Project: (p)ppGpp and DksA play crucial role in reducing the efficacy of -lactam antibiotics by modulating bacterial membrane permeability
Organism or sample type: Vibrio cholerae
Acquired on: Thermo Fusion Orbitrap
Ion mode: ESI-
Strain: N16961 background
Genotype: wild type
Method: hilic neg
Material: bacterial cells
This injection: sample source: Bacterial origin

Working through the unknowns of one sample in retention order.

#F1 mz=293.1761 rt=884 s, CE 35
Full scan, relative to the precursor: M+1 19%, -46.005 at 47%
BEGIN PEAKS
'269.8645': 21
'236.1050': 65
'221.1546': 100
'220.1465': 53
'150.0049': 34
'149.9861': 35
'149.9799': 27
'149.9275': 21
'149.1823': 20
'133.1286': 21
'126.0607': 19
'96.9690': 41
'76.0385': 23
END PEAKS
Ion formula C17H25O4-; adduct and structure open. This scan alone may not settle the call. Some main peaks are unassigned, so the spectrum may be mixed.

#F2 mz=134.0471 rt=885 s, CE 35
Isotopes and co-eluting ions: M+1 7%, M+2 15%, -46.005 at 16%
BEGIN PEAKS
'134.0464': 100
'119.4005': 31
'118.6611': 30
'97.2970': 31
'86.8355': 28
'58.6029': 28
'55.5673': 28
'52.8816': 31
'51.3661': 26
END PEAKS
Ion formula C5H4N5-; adduct and structure open. This scan alone may not settle the call. Some main peaks are unassigned, so the spectrum may be mixed.

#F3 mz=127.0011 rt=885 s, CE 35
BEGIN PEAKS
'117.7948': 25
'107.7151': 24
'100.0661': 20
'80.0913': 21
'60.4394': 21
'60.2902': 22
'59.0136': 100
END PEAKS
Ion formula probably C3H4NaO4-. This ion alone may not settle the call. Some main peaks are unassigned, so the spectrum may be mixed.

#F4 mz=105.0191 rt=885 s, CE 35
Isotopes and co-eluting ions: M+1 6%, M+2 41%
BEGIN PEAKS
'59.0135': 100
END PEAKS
Ion formula C3H5O4-; adduct and structure open. This scan alone may not settle the call.
Annotated peaks: m/z 59.0135 C2H3O2-

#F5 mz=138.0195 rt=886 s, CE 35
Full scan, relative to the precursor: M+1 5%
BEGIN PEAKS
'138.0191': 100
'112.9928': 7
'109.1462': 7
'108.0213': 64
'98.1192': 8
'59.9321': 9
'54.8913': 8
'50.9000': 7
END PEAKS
Ion C6H4NO3-, likely [M-H]- of C6H5NO3; structure open.

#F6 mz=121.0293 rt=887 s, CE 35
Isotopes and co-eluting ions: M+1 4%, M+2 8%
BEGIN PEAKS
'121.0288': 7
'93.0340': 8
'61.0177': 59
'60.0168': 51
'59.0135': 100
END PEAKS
Ion C7H5O2-, likely [M-H]- of C7H6O2; structure open. Some main peaks are unassigned, so the spectrum may be mixed.

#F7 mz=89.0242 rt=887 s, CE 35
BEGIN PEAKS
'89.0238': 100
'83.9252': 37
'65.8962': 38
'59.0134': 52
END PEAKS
Ion formula C3H5O3-; adduct and structure open. May be an in-source fragment.

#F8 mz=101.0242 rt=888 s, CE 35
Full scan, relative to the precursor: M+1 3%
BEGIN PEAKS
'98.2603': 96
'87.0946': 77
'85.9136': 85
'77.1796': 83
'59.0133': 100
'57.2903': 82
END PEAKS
Ion formula C4H5O3-; adduct and structure open. This scan alone may not settle the call. Some main peaks are unassigned, so the spectrum may be mixed.

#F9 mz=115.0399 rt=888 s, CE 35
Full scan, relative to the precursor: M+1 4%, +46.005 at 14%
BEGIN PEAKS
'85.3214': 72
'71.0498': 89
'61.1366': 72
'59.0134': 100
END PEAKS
Ion C5H7O3-, likely [M-H]- of C5H8O3; structure open.
Structure candidates for C5H8O3 [M-H]-, most likely first: 3-hydroxypent-2-enoic acid, CCC(O)=CC(=O)O: 0.14 | 5-oxopentanoate, O=CCCCC(=O)O: 0.08 | something else: 0.78
Annotated peaks: m/z 71.0498 C4H7O- | m/z 59.0134 C2H3O2-

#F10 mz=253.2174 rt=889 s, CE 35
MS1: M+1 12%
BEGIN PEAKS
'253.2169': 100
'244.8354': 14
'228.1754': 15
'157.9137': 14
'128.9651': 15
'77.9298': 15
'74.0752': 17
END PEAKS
Ion formula probably C16H29O2-.

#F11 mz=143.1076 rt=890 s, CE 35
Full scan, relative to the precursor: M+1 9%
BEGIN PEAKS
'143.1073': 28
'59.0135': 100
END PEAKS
Ion C8H15O2-, likely [M-H]- of C8H16O2; structure open. This scan alone may not settle the call.
Structure candidates for C8H16O2 [M-H]-, most likely first: Hexyl acetate, CCCCCCOC(C)=O: 0.22 | something else: 0.78
Annotated peaks: m/z 143.1073 C8H15O2- (precursor) | m/z 59.0135 C2H3O2-

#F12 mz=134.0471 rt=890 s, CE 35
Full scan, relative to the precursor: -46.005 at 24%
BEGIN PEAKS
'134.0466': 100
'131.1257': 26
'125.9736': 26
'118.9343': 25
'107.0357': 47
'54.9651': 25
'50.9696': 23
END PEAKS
Ion formula probably C5H4N5-.

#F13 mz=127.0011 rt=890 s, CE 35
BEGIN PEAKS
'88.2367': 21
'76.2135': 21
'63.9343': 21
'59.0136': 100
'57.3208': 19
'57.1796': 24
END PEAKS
Ion formula probably C3H4NaO4-. This ion alone may not settle the call. Some main peaks are unassigned, so the spectrum may be mixed.

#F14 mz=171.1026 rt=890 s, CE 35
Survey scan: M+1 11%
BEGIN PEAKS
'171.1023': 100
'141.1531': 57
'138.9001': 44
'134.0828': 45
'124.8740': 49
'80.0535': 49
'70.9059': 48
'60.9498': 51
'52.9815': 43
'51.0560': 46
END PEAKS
Ion formula probably C9H15O3-. This scan alone may not settle the call. Some main peaks are unassigned, so the spectrum may be mixed.

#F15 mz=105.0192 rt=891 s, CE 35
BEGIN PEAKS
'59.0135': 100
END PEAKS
Ion formula C3H5O4-; adduct and structure open. This scan alone may not settle the call.
Annotated peaks: m/z 59.0135 C2H3O2-

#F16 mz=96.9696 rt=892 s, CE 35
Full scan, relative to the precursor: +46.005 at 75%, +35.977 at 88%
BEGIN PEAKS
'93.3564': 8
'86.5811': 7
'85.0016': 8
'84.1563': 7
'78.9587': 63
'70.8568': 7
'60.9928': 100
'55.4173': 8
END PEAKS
Ion formula probably CH2ClO3-. This scan alone may not settle the call.
Annotated peaks: m/z 78.9587 CClO2- | m/z 60.9928 CHO3-

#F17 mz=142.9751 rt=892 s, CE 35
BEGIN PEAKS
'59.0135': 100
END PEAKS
Ion formula probably C2H4ClO5-. This ion alone may not settle the call. The spectrum may be mixed.

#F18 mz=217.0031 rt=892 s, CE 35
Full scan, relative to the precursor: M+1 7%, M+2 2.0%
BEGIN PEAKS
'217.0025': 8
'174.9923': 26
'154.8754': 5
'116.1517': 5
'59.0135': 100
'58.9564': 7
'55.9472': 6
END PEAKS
Mass differences fit C2H2O to 174.9923. Tentative formulas, best first: C4H11O6P2- (61% of fragment height). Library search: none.

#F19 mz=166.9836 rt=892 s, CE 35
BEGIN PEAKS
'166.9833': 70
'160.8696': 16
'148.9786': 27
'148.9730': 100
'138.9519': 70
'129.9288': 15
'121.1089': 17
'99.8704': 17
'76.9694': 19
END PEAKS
Reads as inorganic or metal-containing ion.

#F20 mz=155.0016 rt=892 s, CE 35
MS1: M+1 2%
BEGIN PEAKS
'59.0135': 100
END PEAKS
Ion formula probably C3H7O5S-. This spectrum alone may not be enough to confirm it.
Structure candidates for C3H8O5S [M-H]-, most likely first: LLQ, O=S(=O)(O)CC(O)CO: 0.45 | 2,2-dihydroxypropane-1-sulfonic acid, CC(O)(O)CS(=O)(=O)O: 0.03 | something else: 0.52
Annotated peaks: m/z 59.0135 C2H3O2-

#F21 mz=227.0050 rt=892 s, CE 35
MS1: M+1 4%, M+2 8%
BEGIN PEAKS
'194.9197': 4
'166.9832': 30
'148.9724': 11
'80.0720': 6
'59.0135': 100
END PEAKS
Mass differences fit C2H4O2 to 166.9832. Tentative formulas, best first: C6H11O5S2- (67% of fragment height). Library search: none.

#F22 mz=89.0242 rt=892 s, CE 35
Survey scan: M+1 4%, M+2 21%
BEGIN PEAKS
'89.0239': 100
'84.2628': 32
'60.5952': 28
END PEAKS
Ion formula C3H5O3-; adduct and structure open. May be an in-source fragment.

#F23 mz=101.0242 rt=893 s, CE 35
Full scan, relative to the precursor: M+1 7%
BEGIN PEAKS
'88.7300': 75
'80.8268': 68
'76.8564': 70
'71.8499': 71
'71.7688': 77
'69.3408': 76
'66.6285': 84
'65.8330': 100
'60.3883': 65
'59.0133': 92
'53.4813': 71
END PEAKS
Ion formula C4H5O3-; adduct and structure open. This scan alone may not settle the call. Some main peaks are unassigned, so the spectrum may be mixed.

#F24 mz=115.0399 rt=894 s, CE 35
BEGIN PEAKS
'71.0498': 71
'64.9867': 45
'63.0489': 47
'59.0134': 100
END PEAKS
Ion formula probably C5H7O3-. The spectrum may be mixed.
Structure candidates for C5H8O3 [M-H]-, most likely first: 5-oxopentanoate, O=CCCCC(=O)O: 0.25 | Ethyl pyruvate, CCOC(=O)C(C)=O: 0.07 | 2-(1-hydroxycyclopropyl)acetic acid, O=C(O)CC1(O)CC1: 0.03 | something else: 0.65
Annotated peaks: m/z 71.0498 C4H7O- | m/z 59.0134 C2H3O2-

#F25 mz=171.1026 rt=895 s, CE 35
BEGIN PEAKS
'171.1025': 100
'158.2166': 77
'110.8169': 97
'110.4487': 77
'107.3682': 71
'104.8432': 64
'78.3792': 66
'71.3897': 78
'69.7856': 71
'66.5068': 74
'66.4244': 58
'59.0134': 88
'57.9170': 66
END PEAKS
Ion formula C9H15O3-; adduct and structure open. This scan alone may not settle the call. Some main peaks are unassigned, so the spectrum may be mixed.

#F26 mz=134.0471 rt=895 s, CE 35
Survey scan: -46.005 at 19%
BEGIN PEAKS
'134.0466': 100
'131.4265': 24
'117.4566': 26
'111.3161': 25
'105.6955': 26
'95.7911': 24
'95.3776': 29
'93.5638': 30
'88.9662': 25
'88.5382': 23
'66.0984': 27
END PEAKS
Ion formula probably C5H4N5-. This scan alone may not settle the call. Some main peaks are unassigned, so the spectrum may be mixed.

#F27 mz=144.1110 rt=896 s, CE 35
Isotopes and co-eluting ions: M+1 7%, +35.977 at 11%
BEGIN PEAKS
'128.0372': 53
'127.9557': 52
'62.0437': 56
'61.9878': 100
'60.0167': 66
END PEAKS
Ion formula probably C8H15O2-. What was isolated is the M+1 isotope of that ion.

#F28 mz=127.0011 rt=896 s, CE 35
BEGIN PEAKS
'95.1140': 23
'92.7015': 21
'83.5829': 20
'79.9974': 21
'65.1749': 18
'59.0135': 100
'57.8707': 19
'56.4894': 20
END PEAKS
Ion formula probably C3H4NaO4-. This ion alone may not settle the call. Some main peaks are unassigned, so the spectrum may be mixed.

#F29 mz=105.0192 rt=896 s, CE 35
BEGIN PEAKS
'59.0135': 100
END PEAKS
Ion formula C3H5O4-; adduct and structure open. This scan alone may not settle the call.
Annotated peaks: m/z 59.0135 C2H3O2-
